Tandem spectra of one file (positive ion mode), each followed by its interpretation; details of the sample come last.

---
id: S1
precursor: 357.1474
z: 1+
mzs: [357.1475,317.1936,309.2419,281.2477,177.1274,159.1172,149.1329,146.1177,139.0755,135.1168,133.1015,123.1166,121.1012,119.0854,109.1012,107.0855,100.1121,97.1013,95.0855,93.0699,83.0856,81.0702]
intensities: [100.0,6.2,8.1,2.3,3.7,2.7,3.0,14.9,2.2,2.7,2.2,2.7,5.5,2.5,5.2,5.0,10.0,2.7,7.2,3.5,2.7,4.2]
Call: By mass alone: 159.1172 C12H15+, 149.1329 C11H17+, 135.1168 C10H15+, 133.1015 C10H13+, 123.1166 C9H15+, 121.1012 C9H13+, 119.0854 C9H11+, 109.1012 C8H13+, 107.0855 C8H11+, 100.1121 C6H14N+, 97.1013 C7H13+, 95.0855 C7H11+, 93.0699 C7H9+, 83.0856 C6H11+, 81.0702 C6H9+. No confident formula. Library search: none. Elutes at 10.8 min.

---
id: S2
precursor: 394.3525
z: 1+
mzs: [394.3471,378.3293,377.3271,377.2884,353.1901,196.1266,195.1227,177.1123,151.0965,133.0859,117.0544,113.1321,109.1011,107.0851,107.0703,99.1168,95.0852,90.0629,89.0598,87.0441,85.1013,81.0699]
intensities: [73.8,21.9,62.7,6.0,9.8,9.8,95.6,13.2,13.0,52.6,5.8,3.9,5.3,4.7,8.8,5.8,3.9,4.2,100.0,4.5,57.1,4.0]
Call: Losses from the precursor: NH3 to 377.3271. By mass alone: 117.0544 C5H9O3+, 109.1011 C8H13+, 107.0703 C4H11O3+, 99.1168 C7H15+, 89.0598 C4H9O2+, 85.1013 C6H13+. Commonly read as 89.0598 (polyethylene glycol unit), though other structures fit. No confident formula. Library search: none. Elutes at 10.8 min.

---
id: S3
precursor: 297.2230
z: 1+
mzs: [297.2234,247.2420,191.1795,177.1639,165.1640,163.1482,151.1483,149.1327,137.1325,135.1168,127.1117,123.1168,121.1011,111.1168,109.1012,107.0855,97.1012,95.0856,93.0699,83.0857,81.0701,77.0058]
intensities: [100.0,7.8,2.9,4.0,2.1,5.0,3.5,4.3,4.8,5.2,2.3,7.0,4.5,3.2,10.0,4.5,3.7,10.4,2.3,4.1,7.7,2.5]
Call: By mass alone: 165.1640 C12H21+, 163.1482 C12H19+, 151.1483 C11H19+, 149.1327 C11H17+, 137.1325 C10H17+, 135.1168 C10H15+, 123.1168 C9H15+, 121.1011 C9H13+, 111.1168 C8H15+, 109.1012 C8H13+, 107.0855 C8H11+, 97.1012 C7H13+, 95.0856 C7H11+, 93.0699 C7H9+, 83.0857 C6H11+, 81.0701 C6H9+. No confident formula. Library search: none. Elutes at 10.8 min.

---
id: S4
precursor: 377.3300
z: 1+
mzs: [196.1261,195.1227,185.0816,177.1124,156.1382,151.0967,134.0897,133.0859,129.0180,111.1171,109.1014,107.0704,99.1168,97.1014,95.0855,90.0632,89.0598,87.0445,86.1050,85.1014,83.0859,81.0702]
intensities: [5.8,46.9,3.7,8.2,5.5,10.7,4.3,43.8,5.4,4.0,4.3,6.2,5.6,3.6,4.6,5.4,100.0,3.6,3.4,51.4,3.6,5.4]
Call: By mass alone: 107.0704 C4H11O3+, 99.1168 C7H15+, 89.0598 C4H9O2+, 85.1014 C6H13+, 81.0702 C6H9+. Commonly read as 89.0598 (polyethylene glycol unit), though other structures fit. No confident formula. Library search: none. Elutes at 10.8 min.

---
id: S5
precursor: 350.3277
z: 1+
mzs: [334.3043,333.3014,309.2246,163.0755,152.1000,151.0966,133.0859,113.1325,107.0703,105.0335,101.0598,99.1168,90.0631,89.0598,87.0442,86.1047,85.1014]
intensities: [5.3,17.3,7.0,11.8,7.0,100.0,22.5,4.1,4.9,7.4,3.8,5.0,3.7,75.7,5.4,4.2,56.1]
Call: Ion C19H44NO4+, likely [M+NH4]+ of C19H40O4; structure open. Elutes at 10.9 min.
Assigned peaks: 85.1014: C6H13+; 87.0442: C4H7O2+; 99.1168: C7H15+; 107.0703: C4H11O3+; 113.1325: C8H17+; 151.0966: C6H15O4+; 333.3014: C19H41O4+ loss of NH3
Ranked candidates for C19H40O4 [M+NH4]+: 2-[2-(2-tridecoxyethoxy)ethoxy]ethanol, CCCCCCCCCCCCCOCCOCCOCCO, p=50%; 2-[2-(2-tridecan-2-yloxyethoxy)ethoxy]ethanol, CCCCCCCCCCCC(C)OCCOCCOCCO, p=9%; other, p=41%

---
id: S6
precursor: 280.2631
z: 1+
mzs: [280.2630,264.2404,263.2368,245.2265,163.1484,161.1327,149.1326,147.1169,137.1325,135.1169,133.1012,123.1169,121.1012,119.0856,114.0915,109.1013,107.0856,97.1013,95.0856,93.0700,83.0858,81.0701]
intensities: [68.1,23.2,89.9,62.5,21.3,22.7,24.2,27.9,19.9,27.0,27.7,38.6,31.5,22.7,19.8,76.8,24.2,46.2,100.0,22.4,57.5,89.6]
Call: Probably FA 18:2 amide, C18H33NO, as [M+H]+. Elutes at 10.9 min.
Assigned peaks: 81.0701: C6H9+; 83.0858: C6H11+; 93.0700: C7H9+; 95.0856: C7H11+; 97.1013: C7H13+; 107.0856: C8H11+; 109.1013: C8H13+; 114.0915: C6H12NO+; 119.0856: C9H11+; 121.1012: C9H13+; 123.1169: C9H15+; 133.1012: C10H13+; 135.1169: C10H15+; 137.1325: C10H17+; 147.1169: C11H15+; 149.1326: C11H17+; 163.1484: C12H19+; 245.2265: C18H29+ loss of H2O + NH3; 263.2368: C18H31O+ loss of NH3; 280.2630: C18H34NO+ precursor

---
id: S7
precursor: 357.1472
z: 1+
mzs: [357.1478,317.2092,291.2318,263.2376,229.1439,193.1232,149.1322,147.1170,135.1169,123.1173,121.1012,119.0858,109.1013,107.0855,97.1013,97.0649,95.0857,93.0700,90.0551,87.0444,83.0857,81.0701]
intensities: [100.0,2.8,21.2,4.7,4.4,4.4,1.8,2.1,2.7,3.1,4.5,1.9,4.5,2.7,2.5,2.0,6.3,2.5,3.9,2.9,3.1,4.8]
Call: By mass alone: 149.1322 C11H17+, 147.1170 C11H15+, 135.1169 C10H15+, 123.1173 C9H15+, 121.1012 C9H13+, 119.0858 C9H11+, 109.1013 C8H13+, 107.0855 C8H11+, 97.1013 C7H13+, 95.0857 C7H11+, 93.0700 C7H9+, 90.0551 C3H8NO2+, 87.0444 C4H7O2+, 83.0857 C6H11+, 81.0701 C6H9+. No confident formula. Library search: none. Elutes at 10.9 min.

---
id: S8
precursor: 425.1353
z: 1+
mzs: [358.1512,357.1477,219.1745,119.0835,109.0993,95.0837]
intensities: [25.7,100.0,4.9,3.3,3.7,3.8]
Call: Ranked ion formulas (unconfirmed): C17H26N2NaO7S+ 0.08. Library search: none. Elutes at 10.9 min.

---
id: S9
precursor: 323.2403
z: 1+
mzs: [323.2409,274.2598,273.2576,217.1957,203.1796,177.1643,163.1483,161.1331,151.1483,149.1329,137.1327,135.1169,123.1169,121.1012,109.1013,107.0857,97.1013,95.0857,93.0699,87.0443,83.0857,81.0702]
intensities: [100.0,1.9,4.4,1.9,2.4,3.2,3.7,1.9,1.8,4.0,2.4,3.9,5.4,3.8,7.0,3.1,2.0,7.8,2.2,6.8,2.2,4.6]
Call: By mass alone: 163.1483 C12H19+, 161.1331 C12H17+, 151.1483 C11H19+, 149.1329 C11H17+, 137.1327 C10H17+, 135.1169 C10H15+, 123.1169 C9H15+, 121.1012 C9H13+, 109.1013 C8H13+, 107.0857 C8H11+, 97.1013 C7H13+, 95.0857 C7H11+, 93.0699 C7H9+, 87.0443 C4H7O2+, 83.0857 C6H11+, 81.0702 C6H9+. No confident formula. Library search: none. Elutes at 10.9 min.

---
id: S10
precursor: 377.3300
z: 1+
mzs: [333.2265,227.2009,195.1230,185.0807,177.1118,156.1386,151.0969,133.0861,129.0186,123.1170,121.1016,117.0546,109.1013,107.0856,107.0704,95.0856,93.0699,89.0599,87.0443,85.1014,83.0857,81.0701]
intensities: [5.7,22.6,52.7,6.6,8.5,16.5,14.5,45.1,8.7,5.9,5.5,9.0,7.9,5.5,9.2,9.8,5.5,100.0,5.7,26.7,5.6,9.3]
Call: By mass alone: 156.1386 C9H18NO+, 123.1170 C9H15+, 121.1016 C9H13+, 117.0546 C5H9O3+, 109.1013 C8H13+, 107.0856 C8H11+, 107.0704 C4H11O3+, 95.0856 C7H11+, 93.0699 C7H9+, 89.0599 C4H9O2+, 87.0443 C4H7O2+, 85.1014 C6H13+, 83.0857 C6H11+, 81.0701 C6H9+. Commonly read as 89.0599 (polyethylene glycol unit), though other structures fit. No confident formula. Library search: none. Elutes at 10.9 min.

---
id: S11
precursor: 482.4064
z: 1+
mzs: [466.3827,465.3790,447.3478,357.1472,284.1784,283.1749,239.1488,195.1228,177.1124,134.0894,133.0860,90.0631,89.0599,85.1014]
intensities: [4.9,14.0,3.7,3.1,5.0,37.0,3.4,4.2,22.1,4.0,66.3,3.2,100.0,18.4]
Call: Ion C25H56NO7+, likely [M+NH4]+ of C25H52O7; structure open. Class: Organooxygen compounds. Elutes at 11.0 min.
Assigned peaks: 85.1014: C6H13+; 195.1228: C8H19O5+; 283.1749: C12H27O7+; 465.3790: C25H53O7+ loss of NH3
Ranked candidates for C25H52O7 [M+NH4]+: CCCCCCCCCCCCCOCCOCCOCCOCCOCCOCCO, p=27%; CCCCCCCCCCCC(C)OCCOCCOCCOCCOCCOCCO (in silico), p=8%; other, p=65%

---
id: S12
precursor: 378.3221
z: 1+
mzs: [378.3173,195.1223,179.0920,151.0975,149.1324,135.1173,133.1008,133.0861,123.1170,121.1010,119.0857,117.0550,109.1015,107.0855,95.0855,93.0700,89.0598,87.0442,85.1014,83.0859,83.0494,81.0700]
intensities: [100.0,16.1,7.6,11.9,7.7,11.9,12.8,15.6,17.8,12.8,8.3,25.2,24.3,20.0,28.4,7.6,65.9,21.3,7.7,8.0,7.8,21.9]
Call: Ranked ion formulas (unconfirmed): C20H44NO5+ 0.77. If C20H44NO5+: peaks explained: 195.1223 C8H19O5+, 179.0920 C7H15O5+, 151.0975 C6H15O4+, 149.1324 C11H17+, 135.1173 C10H15+, 133.1008 C10H13+, 123.1170 C9H15+, 121.1010 C9H13+, 119.0857 C9H11+, 117.0550 C5H9O3+, 109.1015 C8H13+, 107.0855 C8H11+, 95.0855 C7H11+, 93.0700 C7H9+, 87.0442 C4H7O2+, 85.1014 C6H13+, 83.0859 C6H11+, 83.0494 C5H7O+, 81.0700 C6H9+. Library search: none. Elutes at 11.0 min.

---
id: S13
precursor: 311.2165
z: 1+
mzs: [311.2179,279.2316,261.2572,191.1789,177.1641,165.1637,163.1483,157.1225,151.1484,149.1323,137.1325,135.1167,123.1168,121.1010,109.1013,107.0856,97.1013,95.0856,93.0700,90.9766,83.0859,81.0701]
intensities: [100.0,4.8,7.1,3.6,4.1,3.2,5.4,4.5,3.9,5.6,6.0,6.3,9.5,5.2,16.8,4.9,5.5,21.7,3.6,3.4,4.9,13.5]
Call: By mass alone: 165.1637 C12H21+, 163.1483 C12H19+, 151.1484 C11H19+, 149.1323 C11H17+, 137.1325 C10H17+, 135.1167 C10H15+, 123.1168 C9H15+, 121.1010 C9H13+, 109.1013 C8H13+, 107.0856 C8H11+, 97.1013 C7H13+, 95.0856 C7H11+, 93.0700 C7H9+, 83.0859 C6H11+, 81.0701 C6H9+. No confident formula. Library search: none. Elutes at 11.1 min.

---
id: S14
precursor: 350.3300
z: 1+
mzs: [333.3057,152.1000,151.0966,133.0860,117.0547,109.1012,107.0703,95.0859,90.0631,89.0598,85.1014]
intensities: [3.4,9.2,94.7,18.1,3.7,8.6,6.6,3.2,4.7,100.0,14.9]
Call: By mass alone: 109.1012 C8H13+, 107.0703 C4H11O3+, 89.0598 C4H9O2+, 85.1014 C6H13+. Commonly read as 89.0598 (polyethylene glycol unit), though other structures fit. No confident formula. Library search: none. Elutes at 11.1 min.

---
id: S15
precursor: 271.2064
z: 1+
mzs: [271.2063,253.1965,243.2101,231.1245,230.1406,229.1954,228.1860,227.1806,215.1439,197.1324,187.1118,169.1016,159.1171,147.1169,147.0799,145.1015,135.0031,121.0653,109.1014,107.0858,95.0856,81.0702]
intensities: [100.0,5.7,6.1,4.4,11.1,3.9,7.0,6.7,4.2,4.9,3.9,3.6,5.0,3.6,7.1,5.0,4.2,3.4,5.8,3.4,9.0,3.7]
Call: Best ion formula, uncertain: C19H27O+. Elutes at 11.1 min.
Assigned peaks: 81.0702: C6H9+; 95.0856: C7H11+; 107.0858: C8H11+; 109.1014: C8H13+; 121.0653: C8H9O+; 145.1015: C11H13+; 147.0799: C10H11O+; 147.1169: C11H15+; 159.1171: C12H15+; 169.1016: C13H13+; 187.1118: C13H15O+ loss of C6H12; 197.1324: C15H17+ loss of C4H10O; 215.1439: C15H19O+ loss of C4H8; 227.1806: C17H23+ loss of C2H4O; 229.1954: C17H25+ loss of C2H2O; 243.2101: C18H27+ loss of CO; 253.1965: C19H25+ loss of H2O; 271.2063: C19H27O+ precursor

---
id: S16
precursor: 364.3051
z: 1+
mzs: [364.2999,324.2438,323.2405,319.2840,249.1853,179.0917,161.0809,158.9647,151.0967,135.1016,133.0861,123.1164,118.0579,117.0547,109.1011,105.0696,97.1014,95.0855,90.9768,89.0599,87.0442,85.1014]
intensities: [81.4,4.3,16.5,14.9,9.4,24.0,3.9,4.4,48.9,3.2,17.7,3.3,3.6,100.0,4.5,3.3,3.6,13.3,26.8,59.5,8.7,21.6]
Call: Losses from the precursor: CH3NO to 319.2840. By mass alone: 117.0547 C5H9O3+, 95.0855 C7H11+, 89.0599 C4H9O2+, 87.0442 C4H7O2+, 85.1014 C6H13+. Commonly read as 89.0599 (polyethylene glycol unit), though other structures fit. Ranked ion formulas (unconfirmed): C19H42NO5+ 0.45. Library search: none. Elutes at 11.2 min.

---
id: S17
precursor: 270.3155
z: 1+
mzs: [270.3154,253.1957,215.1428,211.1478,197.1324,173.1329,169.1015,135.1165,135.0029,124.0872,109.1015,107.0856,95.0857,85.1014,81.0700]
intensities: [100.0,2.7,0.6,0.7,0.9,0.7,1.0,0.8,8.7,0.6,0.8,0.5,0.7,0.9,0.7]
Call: Best ion formula, uncertain: C18H40N+. This scan alone may not settle the call. Elutes at 11.2 min.

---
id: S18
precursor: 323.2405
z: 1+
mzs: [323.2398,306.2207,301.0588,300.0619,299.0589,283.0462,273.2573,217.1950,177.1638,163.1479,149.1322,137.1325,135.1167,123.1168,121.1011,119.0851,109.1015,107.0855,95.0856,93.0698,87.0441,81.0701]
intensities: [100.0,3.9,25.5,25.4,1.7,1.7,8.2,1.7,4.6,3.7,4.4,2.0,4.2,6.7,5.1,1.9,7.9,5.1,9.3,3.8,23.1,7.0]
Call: By mass alone: 163.1479 C12H19+, 149.1322 C11H17+, 137.1325 C10H17+, 135.1167 C10H15+, 123.1168 C9H15+, 121.1011 C9H13+, 119.0851 C9H11+, 109.1015 C8H13+, 107.0855 C8H11+, 95.0856 C7H11+, 93.0698 C7H9+, 87.0441 C4H7O2+, 81.0701 C6H9+. No confident formula. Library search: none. Elutes at 11.2 min.

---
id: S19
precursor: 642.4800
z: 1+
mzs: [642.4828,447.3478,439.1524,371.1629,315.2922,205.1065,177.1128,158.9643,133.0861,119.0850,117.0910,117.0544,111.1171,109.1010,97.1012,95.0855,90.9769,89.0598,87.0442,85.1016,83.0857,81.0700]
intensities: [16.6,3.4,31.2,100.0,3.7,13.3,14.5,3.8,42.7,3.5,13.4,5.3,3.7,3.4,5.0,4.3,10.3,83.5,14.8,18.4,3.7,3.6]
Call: Ion C32H68NO11+, likely [M+NH4]+ of C32H64O11; structure open. Elutes at 11.2 min.
Assigned peaks: 85.1016: C6H13+; 87.0442: C4H7O2+; 89.0598: C4H9O2+; 95.0855: C7H11+; 97.1012: C7H13+; 117.0544: C5H9O3+; 117.0910: C6H13O2+; 133.0861: C6H13O3+; 177.1128: C8H17O4+; 205.1065: C9H17O5+; 642.4828: C32H68NO11+ precursor

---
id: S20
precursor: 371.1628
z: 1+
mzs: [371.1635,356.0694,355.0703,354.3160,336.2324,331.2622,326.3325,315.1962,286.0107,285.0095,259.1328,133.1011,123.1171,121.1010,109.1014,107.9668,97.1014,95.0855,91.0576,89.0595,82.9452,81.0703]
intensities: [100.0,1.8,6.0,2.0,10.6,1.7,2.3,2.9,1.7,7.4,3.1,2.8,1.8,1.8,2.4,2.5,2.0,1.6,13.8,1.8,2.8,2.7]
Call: Reads as siloxane background ion. This scan alone may not settle the call. Elutes at 11.2 min.

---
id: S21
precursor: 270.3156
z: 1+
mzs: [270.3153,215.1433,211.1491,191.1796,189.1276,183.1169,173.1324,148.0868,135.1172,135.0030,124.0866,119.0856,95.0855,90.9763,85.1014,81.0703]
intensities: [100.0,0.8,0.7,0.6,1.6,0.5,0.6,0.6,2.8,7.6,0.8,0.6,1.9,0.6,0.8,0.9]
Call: Best ion formula, uncertain: C18H40N+. Elutes at 11.3 min.

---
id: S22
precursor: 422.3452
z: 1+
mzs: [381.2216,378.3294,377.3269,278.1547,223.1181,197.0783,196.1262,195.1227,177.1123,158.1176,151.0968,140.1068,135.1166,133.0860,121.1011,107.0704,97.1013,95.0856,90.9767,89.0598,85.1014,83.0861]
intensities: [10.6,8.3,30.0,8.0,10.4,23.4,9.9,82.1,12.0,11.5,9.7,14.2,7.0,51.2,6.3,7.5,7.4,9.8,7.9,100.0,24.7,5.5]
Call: Ion C22H48NO6+, likely [M+NH4]+ of C22H44O6; structure open. Elutes at 11.3 min.
Assigned peaks: 83.0861: C6H11+; 85.1014: C6H13+; 95.0856: C7H11+; 97.1013: C7H13+; 107.0704: C4H11O3+; 121.1011: C9H13+; 135.1166: C10H15+; 151.0968: C6H15O4+; 158.1176: C8H16NO2+; 195.1227: C8H19O5+; 223.1181: C9H19O6+; 377.3269: C21H45O5+ loss of CH3NO
Ranked candidates for C22H44O6 [M+NH4]+: CCCCCCCCCCCCCOCCOCCOCCOCCOC=O (in silico), p=12%; other, p=88%

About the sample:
Source given for the study: environmental samples
Mass spectrometer: Q Exactive
Preparation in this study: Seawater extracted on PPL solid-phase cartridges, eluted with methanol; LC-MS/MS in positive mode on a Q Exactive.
Study design: Non-targeted LC-MS/MS of solid-phase (PPL) extracted dissolved organic matter from marine water sampled in a bay. The runs are samples of different extraction volumes plus many blanks; no treatment comparison is designed.
Extract: PPL solid-phase extraction
Material: seawater dissolved organic matter
Method: positive mode
Title: Marine DOM Hawaii K-Bay Survey
Keywords: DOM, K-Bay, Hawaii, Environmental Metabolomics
